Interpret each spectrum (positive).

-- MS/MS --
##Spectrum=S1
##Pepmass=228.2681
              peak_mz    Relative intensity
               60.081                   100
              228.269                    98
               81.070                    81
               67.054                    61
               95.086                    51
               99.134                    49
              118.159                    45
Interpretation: Composition C15H34N+; not identified further. The spectrum may be mixed. Observed at 177 s. Energy setting: 50.

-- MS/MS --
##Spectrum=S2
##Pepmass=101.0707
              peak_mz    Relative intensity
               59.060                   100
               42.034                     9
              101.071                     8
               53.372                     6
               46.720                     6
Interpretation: Composition C4H9N2O+; not identified further. Confidence 0.97. Observed at 177 s. Energy setting: 50.
Fragment ions: m/z 42.034 C2H4N+ (loss of C2H5NO) | m/z 59.060 C2H7N2+ (loss of C2H2O) | m/z 101.071 C4H9N2O+ precursor

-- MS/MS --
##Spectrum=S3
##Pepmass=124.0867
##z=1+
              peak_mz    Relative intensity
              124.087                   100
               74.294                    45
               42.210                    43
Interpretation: Composition C6H10N3+; not identified further. This scan alone may not settle the call. Observed at 177 s. Energy setting: 50.

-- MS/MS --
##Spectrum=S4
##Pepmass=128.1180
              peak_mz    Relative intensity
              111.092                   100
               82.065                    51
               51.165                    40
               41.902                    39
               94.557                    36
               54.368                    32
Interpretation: C6H14N3+; most likely C6H13N3 as [M+H]+. No structure assigned. Confidence 0.71. Observed at 178 s. Energy setting: 50.
Fragment ions: m/z 82.065 C5H8N+ (loss of CH6N2) | m/z 111.092 C6H11N2+ (loss of NH3)

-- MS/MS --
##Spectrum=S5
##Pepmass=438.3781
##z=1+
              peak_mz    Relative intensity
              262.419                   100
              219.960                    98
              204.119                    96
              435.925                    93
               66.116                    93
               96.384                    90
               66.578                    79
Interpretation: Ion formula probably C23H52NO6+. This scan alone may not settle the call. Some main peaks are unassigned, so the spectrum may be mixed. Observed at 178 s. Energy setting: 50.

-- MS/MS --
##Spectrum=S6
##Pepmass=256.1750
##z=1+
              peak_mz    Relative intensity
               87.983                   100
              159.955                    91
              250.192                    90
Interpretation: Composition C10H26NO6+; not identified further. Another ion of the same compound would help confirm this. Some main peaks are unassigned, so the spectrum may be mixed. Observed at 178 s. Energy setting: 50.

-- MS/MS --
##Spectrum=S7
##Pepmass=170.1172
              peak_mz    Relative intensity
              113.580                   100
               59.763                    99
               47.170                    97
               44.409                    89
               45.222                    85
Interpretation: Ion formula probably C9H16NO2+. This scan alone may not settle the call. Some main peaks are unassigned, so the spectrum may be mixed. Observed at 178 s. Energy setting: 50.

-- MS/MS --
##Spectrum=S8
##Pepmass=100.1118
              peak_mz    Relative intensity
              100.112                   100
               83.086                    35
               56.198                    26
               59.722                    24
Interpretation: Composition C6H14N+; not identified further. This scan alone may not settle the call. Observed at 178 s. Energy setting: 50.

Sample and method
Mass spectrometer: Thermo Orbitrap Exploris 240
Run type: blank
Project: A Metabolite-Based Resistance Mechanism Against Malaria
